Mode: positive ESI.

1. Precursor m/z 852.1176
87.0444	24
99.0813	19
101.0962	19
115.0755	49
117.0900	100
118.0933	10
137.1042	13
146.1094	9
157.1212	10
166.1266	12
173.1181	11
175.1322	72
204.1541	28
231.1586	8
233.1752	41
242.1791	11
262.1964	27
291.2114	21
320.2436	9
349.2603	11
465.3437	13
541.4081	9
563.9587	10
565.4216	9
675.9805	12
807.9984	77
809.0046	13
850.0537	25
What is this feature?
Small ions: 115.0755 C6H11O2+, 101.0962 C6H13O+, 87.0444 C4H7O2+. RT 9.1 min.

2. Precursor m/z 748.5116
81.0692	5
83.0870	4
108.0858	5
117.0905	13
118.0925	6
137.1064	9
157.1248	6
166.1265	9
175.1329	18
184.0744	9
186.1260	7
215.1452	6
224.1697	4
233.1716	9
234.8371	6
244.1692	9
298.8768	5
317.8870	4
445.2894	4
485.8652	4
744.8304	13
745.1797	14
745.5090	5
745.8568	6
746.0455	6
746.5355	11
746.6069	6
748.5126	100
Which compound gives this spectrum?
Tentatively the lipid PS 33:1 (C39H74NO10P, [M+H]+). RT 9.1 min.

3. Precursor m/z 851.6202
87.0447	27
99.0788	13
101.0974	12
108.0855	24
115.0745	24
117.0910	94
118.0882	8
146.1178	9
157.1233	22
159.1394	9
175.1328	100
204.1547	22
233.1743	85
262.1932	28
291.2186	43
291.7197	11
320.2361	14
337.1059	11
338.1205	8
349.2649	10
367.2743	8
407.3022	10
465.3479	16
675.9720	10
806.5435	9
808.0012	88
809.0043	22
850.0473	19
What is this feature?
Small ions: 146.1178 C7H16NO2+, 117.0910 C6H13O2+, 87.0447 C4H7O2+. RT 9.1 min.

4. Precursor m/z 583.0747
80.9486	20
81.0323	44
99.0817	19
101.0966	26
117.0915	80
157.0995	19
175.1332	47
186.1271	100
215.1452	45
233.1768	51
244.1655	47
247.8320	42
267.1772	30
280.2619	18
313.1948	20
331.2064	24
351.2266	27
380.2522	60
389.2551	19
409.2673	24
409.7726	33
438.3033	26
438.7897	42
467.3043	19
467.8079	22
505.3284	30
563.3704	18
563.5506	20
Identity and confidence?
Small ions: 117.0915 C6H13O2+, 101.0966 C6H13O+. RT 9.1 min.

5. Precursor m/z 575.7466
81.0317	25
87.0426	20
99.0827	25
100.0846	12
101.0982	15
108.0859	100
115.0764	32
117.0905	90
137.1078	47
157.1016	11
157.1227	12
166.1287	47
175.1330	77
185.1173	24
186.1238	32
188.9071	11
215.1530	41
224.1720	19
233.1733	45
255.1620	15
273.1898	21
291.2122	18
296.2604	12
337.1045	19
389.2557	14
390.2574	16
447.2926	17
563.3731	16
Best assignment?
Small ions: 157.1227 C9H17O2+, 157.1016 C12H13+, 137.1078 C8H13N2+. RT 9.1 min.

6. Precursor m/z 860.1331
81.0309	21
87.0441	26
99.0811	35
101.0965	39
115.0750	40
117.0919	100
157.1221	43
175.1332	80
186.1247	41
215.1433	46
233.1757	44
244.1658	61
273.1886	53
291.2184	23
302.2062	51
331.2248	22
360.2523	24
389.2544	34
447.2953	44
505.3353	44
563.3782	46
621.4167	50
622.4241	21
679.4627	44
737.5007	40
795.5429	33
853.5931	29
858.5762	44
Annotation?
Small ions: 101.0965 C6H13O+, 99.0811 C6H11O+, 87.0441 C4H7O2+. RT 9.1 min.

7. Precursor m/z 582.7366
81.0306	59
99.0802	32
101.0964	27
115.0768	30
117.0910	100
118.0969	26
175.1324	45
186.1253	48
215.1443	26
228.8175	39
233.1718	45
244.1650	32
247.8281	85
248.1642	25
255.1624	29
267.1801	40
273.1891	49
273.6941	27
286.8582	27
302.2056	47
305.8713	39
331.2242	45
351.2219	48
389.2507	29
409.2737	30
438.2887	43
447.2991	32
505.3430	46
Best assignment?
Small ions: 117.0910 C6H13O2+, 101.0964 C6H13O+. RT 9.1 min.

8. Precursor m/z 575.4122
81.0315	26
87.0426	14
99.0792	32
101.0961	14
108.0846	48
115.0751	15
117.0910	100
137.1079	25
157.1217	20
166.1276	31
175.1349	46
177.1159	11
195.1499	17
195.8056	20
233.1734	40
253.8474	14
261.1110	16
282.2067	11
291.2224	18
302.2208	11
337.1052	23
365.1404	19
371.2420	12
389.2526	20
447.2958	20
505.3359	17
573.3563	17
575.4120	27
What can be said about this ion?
Small ions: 137.1079 C8H13N2+, 117.0910 C6H13O2+, 101.0961 C6H13O+. RT 9.1 min.

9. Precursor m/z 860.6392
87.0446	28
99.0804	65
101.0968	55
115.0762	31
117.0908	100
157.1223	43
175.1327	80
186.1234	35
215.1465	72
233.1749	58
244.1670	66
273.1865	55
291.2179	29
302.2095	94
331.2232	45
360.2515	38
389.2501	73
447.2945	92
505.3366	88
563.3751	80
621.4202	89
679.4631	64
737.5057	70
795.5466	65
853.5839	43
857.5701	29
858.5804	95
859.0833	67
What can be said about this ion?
Small ions: 157.1223 C9H17O2+, 101.0968 C6H13O+, 87.0446 C4H7O2+. RT 9.2 min.

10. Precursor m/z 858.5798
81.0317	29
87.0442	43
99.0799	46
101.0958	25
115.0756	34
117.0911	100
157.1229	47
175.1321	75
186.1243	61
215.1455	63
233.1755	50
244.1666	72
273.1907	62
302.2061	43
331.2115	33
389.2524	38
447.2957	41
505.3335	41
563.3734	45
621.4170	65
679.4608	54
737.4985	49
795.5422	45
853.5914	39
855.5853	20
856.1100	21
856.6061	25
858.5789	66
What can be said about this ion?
Small ions: 157.1229 C9H17O2+, 117.0911 C6H13O2+, 115.0756 C6H11O2+, 87.0442 C4H7O2+. RT 9.2 min.

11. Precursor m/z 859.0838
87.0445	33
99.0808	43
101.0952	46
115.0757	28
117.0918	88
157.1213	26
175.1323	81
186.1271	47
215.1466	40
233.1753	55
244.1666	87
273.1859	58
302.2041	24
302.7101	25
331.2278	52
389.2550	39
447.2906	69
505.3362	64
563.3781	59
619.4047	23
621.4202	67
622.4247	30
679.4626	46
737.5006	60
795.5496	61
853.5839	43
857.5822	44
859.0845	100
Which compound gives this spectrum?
Small ions: 115.0757 C6H11O2+, 99.0808 C6H11O+, 87.0445 C4H7O2+. RT 9.2 min.

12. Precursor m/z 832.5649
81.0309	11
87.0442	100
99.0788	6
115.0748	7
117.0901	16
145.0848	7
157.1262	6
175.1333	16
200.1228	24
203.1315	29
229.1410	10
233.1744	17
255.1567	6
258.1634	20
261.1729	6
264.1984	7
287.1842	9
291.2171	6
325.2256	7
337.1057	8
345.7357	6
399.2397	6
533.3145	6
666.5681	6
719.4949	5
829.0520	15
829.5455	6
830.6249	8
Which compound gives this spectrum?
Small ions: 87.0442 C4H7O2+. RT 9.2 min.

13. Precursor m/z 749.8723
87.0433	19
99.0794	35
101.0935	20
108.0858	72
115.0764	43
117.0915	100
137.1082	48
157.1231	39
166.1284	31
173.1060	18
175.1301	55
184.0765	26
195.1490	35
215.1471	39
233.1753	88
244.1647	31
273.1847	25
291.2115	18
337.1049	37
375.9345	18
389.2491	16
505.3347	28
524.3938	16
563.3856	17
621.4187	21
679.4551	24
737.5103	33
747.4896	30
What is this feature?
Small ions: 117.0915 C6H13O2+, 87.0433 C4H7O2+. RT 9.2 min.

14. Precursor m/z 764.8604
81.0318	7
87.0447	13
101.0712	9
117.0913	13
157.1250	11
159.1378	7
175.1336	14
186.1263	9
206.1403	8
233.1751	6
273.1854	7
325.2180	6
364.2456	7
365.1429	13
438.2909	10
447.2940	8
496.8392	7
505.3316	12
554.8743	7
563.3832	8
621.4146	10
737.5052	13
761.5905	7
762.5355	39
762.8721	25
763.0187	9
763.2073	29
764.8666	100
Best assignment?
Small ions: 117.0913 C6H13O2+, 101.0712 C4H9N2O+, 87.0447 C4H7O2+. RT 9.2 min.

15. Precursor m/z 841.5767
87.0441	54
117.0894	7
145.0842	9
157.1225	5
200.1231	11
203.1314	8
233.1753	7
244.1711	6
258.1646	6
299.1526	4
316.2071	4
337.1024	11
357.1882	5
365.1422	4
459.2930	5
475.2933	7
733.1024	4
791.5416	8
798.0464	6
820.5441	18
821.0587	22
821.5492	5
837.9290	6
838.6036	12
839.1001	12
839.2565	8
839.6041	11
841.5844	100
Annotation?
Small ions: 157.1225 C9H17O2+, 87.0441 C4H7O2+. RT 9.2 min.

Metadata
Source: Homo sapiens
MS platform: maXis
Sample: material: feces
Study: Danone fermentation study
